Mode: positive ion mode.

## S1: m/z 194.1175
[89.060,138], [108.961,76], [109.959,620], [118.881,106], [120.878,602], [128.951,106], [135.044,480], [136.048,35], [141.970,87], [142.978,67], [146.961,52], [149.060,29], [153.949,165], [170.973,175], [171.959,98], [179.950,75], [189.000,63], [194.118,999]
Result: Tentative composition C11H16NO2+. Much of the strong signal is not assigned to this ion. Observed at 46 s.

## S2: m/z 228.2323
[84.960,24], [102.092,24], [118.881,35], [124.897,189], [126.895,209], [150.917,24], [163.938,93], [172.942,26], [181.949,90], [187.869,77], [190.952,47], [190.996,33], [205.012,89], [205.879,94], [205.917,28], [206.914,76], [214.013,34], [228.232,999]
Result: Reads as inorganic or metal-containing ion. A better scan would help confirm this. (p = 0.78). Observed at 47 s.

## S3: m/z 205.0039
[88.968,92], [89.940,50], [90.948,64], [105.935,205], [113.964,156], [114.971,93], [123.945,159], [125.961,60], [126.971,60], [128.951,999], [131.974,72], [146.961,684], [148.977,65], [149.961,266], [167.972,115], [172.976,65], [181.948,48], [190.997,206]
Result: Reads as inorganic or metal-containing ion. (p = 0.80). Observed at 48 s.

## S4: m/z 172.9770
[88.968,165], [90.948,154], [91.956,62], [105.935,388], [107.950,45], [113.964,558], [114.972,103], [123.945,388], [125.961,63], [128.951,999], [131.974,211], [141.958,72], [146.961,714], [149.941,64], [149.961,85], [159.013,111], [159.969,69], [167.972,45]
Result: Reads as inorganic or metal-containing ion. (p = 0.80). Observed at 49 s.

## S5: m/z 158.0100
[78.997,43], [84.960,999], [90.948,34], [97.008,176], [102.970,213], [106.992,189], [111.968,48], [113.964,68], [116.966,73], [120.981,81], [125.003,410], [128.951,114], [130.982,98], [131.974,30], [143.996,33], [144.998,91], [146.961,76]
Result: Reads as inorganic or metal-containing ion. (p = 0.80). Observed at 49 s.

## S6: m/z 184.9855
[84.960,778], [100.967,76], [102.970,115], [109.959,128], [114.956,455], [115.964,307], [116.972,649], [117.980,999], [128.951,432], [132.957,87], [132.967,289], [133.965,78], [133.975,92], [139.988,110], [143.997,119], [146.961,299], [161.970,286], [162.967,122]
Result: Reads as inorganic or metal-containing ion. (p = 0.80). Observed at 50 s.

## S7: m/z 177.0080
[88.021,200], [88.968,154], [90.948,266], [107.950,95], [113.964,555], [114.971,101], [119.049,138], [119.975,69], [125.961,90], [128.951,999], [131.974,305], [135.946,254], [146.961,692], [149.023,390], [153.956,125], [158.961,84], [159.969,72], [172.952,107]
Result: Reads as inorganic or metal-containing ion. (p = 0.80). Observed at 52 s.

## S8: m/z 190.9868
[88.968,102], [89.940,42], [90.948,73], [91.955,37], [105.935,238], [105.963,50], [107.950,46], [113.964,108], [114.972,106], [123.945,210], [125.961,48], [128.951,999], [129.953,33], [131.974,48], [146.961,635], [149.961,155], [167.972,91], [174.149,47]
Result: Reads as inorganic or metal-containing ion. (p = 0.80). Observed at 53 s.

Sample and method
Acquired on: Q Exactive
This injection: run type: blank; method: positive mode
Project: Marine DOM Hawaii K-Bay Survey
MassIVE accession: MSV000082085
